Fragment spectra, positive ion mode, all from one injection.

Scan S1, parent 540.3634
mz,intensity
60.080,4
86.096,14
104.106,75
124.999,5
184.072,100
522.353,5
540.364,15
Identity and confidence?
Ion C26H55NO8P+, likely [M+H]+ of C26H54NO8P; structure open. Likely class: Glycerophospholipids. RT 12.7 min.
Assigned peaks: 60.080 C3H10N+ | 86.096 C5H12N+ | 104.106 C5H14NO+ | 124.999 C2H6O4P+ | 184.072 C5H15NO4P+ | 522.353 C26H53NO7P+ (H2O lost) | 540.364 precursor

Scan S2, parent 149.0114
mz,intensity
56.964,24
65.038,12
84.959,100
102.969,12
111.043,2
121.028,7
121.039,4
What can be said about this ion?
Likely calcium adduct ion: CaC3H9O4+. A better scan would help confirm this. RT 12.8 min.

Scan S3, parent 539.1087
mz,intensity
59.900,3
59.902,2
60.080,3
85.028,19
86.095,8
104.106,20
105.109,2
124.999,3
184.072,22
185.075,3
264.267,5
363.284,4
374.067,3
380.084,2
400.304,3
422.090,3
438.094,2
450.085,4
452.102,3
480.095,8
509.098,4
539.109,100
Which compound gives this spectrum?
Neutral losses: CH2O to 509.098. Small ions: 104.106 C5H14NO+, 86.095 C5H12N+, 85.028 C4H5O2+, 60.080 C3H10N+. RT 12.8 min.

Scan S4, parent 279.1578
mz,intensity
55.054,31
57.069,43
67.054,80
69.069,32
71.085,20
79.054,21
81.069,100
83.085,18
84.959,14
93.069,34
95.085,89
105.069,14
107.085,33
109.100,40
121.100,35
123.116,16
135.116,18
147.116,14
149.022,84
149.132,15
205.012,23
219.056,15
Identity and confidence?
Ion C16H23O4+, likely [M+H]+ of C16H22O4; structure open. Likely class: Benzene and substituted derivatives. RT 12.8 min.
Assigned peaks: 55.054 C4H7+ | 57.069 C4H9+ | 67.054 C5H7+ | 69.069 C5H9+ | 71.085 C5H11+ | 79.054 C6H7+ | 81.069 C6H9+ | 83.085 C6H11+ | 93.069 C7H9+ | 95.085 C7H11+ | 105.069 C8H9+ | 107.085 C8H11+ | 109.100 C8H13+ | 121.100 C9H13+ | 123.116 C9H15+ | 135.116 C10H15+ | 147.116 C11H15+ | 149.022 C8H5O3+ | 149.132 C11H17+
Structure candidates for C16H22O4 [M+H]+, most likely first: 0.30 Dibutyl phthalate, CCCCOC(=O)c1ccccc1C(=O)OCCCC | 0.06 Diisobutyl phthalate, CC(C)COC(=O)c1ccccc1C(=O)OCC(C)C | 0.64 not listed

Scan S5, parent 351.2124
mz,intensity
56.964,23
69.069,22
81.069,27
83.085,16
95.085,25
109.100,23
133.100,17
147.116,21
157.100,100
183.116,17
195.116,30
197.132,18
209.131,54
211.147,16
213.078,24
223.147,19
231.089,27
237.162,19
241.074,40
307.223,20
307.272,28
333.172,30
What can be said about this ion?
Small ions: 157.100 C12H13+, 147.116 C11H15+, 133.100 C10H13+, 109.100 C8H13+, 95.085 C7H11+, 83.085 C6H11+, 81.069 C6H9+, 69.069 C5H9+. RT 12.8 min.

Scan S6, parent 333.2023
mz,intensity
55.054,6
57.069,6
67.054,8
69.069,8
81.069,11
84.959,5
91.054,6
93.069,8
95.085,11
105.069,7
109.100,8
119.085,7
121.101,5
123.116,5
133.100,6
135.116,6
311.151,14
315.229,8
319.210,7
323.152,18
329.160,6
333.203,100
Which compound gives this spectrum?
Small ions: 135.116 C10H15+, 133.100 C10H13+, 123.116 C9H15+, 119.085 C9H11+, 109.100 C8H13+, 105.069 C8H9+, 95.085 C7H11+, 93.069 C7H9+, 91.054 C7H7+, 81.069 C6H9+, 69.069 C5H9+, 67.054 C5H7+, 57.069 C4H9+, 55.054 C4H7+. RT 12.8 min.

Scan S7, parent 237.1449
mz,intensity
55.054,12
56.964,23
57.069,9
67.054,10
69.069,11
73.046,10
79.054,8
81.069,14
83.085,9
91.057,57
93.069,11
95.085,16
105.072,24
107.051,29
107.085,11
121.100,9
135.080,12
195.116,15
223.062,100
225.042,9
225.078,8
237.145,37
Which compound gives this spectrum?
Reads as siloxane background ion. RT 12.7 min.

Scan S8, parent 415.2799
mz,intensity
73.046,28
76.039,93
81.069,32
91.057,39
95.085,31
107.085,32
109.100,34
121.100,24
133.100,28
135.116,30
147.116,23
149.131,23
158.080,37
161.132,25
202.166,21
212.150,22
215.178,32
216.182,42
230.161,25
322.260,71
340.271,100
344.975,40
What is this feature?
Small ions: 161.132 C12H17+, 158.080 C7H12NO3+, 149.131 C11H17+, 147.116 C11H15+, 135.116 C10H15+, 133.100 C10H13+, 121.100 C9H13+, 109.100 C8H13+, 107.085 C8H11+, 95.085 C7H11+, 81.069 C6H9+, 76.039 C2H6NO2+. RT 12.8 min.

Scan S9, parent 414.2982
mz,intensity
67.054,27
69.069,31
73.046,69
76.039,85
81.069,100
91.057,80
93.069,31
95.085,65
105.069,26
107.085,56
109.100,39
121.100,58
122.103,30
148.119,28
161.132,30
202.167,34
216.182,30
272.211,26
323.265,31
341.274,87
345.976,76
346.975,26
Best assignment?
[M+H-2H2O]+ of C26H43NO5; a weak lead is Glycoursodeoxycholic acid, CC(CCC(=O)NCC(=O)O)C1CCC2C3C(O)CC4CC(O)CCC4(C)C3CCC12C or something close to it. RT 12.7 min.

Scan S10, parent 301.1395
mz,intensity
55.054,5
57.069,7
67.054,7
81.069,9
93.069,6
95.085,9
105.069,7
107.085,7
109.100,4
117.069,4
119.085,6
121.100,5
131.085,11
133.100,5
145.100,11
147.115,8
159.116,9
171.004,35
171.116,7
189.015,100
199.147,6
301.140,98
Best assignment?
Likely MEHP, CCCCC(CC)COC(=O)c1ccccc1C(=O)O or a close isomer (C16H22O4, [M+Na]+). Likely class: Benzene and substituted derivatives. RT 12.8 min.
Assigned peaks: 55.054 C4H7+ | 57.069 C4H9+ | 67.054 C5H7+ | 81.069 C6H9+ | 93.069 C7H9+ | 95.085 C7H11+ | 105.069 C8H9+ | 107.085 C8H11+ | 109.100 C8H13+ | 117.069 C9H9+ | 119.085 C9H11+ | 121.100 C9H13+ | 131.085 C10H11+ | 133.100 C10H13+ | 145.100 C11H13+ | 147.115 C11H15+ | 159.116 C12H15+ | 171.116 C13H15+ | 189.015 C8H6NaO4+ | 199.147 C15H19+ | 301.140 precursor
Structure candidates for C16H22O4 [M+Na]+, most likely first: 0.40 MEHP, CCCCC(CC)COC(=O)c1ccccc1C(=O)O | 0.03 Octyl hydrogen phthalate, CCCCCCCCOC(=O)c1ccccc1C(=O)O | 0.03 Dibutyl phthalate, CCCCOC(=O)c1ccccc1C(=O)OCCCC | 0.54 not listed

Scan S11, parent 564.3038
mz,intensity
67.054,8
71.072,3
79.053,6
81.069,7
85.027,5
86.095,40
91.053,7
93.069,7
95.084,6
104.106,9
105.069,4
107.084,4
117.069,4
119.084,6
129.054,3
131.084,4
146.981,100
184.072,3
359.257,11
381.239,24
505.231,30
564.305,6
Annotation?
Likely the lipid LPC 20:5 (C28H48NO7P, [M+Na]+). RT 12.9 min.
Assigned peaks: 67.054 C5H7+ | 79.053 C6H7+ | 81.069 C6H9+ | 85.027 C4H5O2+ | 86.095 C5H12N+ | 91.053 C7H7+ | 93.069 C7H9+ | 95.084 C7H11+ | 104.106 C5H14NO+ | 117.069 C9H9+ | 119.084 C9H11+ | 131.084 C10H11+ | 146.981 C2H5NaO4P+ | 505.231 C25H39NaO7P+ (C3H9N lost) | 564.305 precursor

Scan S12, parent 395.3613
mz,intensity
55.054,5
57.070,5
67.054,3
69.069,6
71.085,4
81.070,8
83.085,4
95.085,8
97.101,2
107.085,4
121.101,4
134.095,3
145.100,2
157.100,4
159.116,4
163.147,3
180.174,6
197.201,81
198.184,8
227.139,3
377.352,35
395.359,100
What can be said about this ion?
Ion formula probably C24H47N2O2+. RT 12.8 min.
Assigned peaks: 55.054 C4H7+ | 57.070 C4H9+ | 67.054 C5H7+ | 69.069 C5H9+ | 71.085 C5H11+ | 81.070 C6H9+ | 83.085 C6H11+ | 95.085 C7H11+ | 107.085 C8H11+ | 121.101 C9H13+ | 134.095 C9H12N+ | 157.100 C12H13+ | 159.116 C12H15+ | 197.201 C12H25N2+ | 198.184 C12H24NO+ | 395.359 precursor
Structure candidates for C24H46N2O2 [M+H]+, most likely first: 0.35 1,14-diazacyclohexacosane-2,15-dione, O=C1CCCCCCCCCCCNC(=O)CCCCCCCCCCCN1 | 0.65 not listed

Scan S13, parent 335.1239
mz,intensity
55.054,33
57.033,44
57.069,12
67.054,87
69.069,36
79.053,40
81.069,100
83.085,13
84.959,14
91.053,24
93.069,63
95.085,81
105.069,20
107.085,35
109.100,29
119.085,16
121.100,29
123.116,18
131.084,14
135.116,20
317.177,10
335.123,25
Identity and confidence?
Ion C19H20NaO4+, likely [M+Na]+ of C19H20O4; structure open. This ion alone may not settle the call. RT 12.9 min.
Assigned peaks: 55.054 C4H7+ | 57.033 C3H5O+ | 57.069 C4H9+ | 67.054 C5H7+ | 69.069 C5H9+ | 79.053 C6H7+ | 81.069 C6H9+ | 83.085 C6H11+ | 91.053 C7H7+ | 93.069 C7H9+ | 95.085 C7H11+ | 105.069 C8H9+ | 107.085 C8H11+ | 109.100 C8H13+ | 119.085 C9H11+ | 121.100 C9H13+ | 123.116 C9H15+ | 131.084 C10H11+ | 135.116 C10H15+ | 335.123 precursor

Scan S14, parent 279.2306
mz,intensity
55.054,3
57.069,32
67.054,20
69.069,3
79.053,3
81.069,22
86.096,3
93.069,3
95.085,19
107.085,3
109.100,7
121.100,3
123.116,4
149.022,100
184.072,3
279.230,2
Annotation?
Composition C18H31O2+; not identified further. Some main peaks are unassigned, so the spectrum may be mixed. RT 12.8 min.

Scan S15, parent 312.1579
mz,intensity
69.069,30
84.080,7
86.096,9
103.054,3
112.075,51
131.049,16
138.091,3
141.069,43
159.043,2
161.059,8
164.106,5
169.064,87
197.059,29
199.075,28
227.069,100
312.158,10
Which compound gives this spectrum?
Likely Piperettine, O=C(C=CC=CC=Cc1ccc2c(c1)OCO2)N1CCCCC1 (C19H21NO3, [M+H]+). Likely class: Benzodioxoles. RT 12.7 min.
Assigned peaks: 69.069 C5H9+ | 84.080 C5H10N+ tetrahydropyridinium (piperidine type) | 86.096 C5H12N+ from *N1CCCCC1 | 112.075 C6H10NO+ from *C(=O)N1CCCCC1 | 131.049 C9H7O+ | 141.069 C11H9+ | 161.059 C10H9O2+ | 164.106 C10H14NO+ from *C=CC=CC(=O)N1CCCCC1 | 169.064 C12H9O+ | 197.059 C13H9O2+ | 199.075 C13H11O2+ from *C=CC=CC=Cc1ccc2c(c1)OCO2 | 227.069 C14H11O3+ from *C(=O)C=CC=CC=Cc1ccc2c(c1)OCO2 | 312.158 precursor
Structure candidates for C19H21NO3 [M+H]+, most likely first: 0.72 Piperettine, O=C(C=CC=CC=Cc1ccc2c(c1)OCO2)N1CCCCC1 | 0.28 not listed

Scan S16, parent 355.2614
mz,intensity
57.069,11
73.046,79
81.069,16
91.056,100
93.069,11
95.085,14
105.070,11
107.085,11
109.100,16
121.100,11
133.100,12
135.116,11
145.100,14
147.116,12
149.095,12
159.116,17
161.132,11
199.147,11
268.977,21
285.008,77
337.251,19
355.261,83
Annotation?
Composition C24H35O2+; not identified further. A better scan would help confirm this. RT 12.7 min.

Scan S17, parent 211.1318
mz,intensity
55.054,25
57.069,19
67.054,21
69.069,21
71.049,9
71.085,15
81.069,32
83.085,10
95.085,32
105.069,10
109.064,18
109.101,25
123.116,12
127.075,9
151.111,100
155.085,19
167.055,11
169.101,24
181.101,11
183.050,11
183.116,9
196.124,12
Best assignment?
Ion C12H19O3+, likely [M+H]+ of C12H18O3; structure open. RT 12.7 min.
Assigned peaks: 55.054 C4H7+ | 57.069 C4H9+ | 67.054 C5H7+ | 69.069 C5H9+ | 71.049 C4H7O+ | 71.085 C5H11+ | 81.069 C6H9+ | 83.085 C6H11+ | 95.085 C7H11+ | 105.069 C8H9+ | 109.064 C7H9O+ | 109.101 C8H13+ | 123.116 C9H15+ (C3H4O3 lost) | 127.075 C7H11O2+ (C5H8O lost) | 151.111 C10H15O+ (C2H4O2 lost)
Structure candidates for C12H18O3 [M+H]+, most likely first: 0.15 Jasmonic acid, CCC=CCC1C(=O)CCC1CC(=O)O | 0.85 not listed

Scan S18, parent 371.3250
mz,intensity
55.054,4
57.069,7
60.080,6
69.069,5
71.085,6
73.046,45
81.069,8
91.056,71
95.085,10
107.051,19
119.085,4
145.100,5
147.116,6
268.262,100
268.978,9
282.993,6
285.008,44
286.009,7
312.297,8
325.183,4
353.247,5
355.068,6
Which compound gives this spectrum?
Ion formula probably C21H43N2O3+. Some main peaks are unassigned, so the spectrum may be mixed. RT 12.7 min.

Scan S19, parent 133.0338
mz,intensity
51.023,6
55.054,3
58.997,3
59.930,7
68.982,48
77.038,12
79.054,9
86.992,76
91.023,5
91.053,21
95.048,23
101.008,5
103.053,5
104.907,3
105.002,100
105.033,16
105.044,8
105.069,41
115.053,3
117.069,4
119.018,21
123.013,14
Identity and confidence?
Likely magnesium adduct ion: MgC3H9O4+. RT 12.8 min.

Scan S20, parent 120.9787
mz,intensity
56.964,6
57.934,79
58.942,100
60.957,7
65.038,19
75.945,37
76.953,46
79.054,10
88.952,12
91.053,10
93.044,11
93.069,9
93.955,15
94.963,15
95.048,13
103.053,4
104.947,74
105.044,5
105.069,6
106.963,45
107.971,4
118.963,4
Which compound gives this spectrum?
Reads as inorganic or metal-containing ion. RT 12.8 min.

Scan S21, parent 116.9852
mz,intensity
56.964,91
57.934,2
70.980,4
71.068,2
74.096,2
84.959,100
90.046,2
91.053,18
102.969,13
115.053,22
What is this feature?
Reads as inorganic or metal-containing ion. RT 12.7 min.

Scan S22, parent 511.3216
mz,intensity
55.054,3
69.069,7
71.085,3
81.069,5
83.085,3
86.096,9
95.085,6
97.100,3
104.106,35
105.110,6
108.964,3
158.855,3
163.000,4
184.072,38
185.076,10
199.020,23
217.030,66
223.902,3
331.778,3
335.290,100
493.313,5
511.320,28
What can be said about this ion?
Neutral losses: C6H8O6 to 335.290. Small ions: 104.106 C5H14NO+, 95.085 C7H11+, 86.096 C5H12N+, 81.069 C6H9+, 69.069 C5H9+. RT 12.8 min.

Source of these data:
Species: Homo sapiens
Instrument: Orbitrap Fusion Lumos
Sample: method: C18 HSS T3, positive mode; extract: cold ethanol protein precipitation; group: suite 1 material A; material: plasma (NIST RM 8231 suite)
Title: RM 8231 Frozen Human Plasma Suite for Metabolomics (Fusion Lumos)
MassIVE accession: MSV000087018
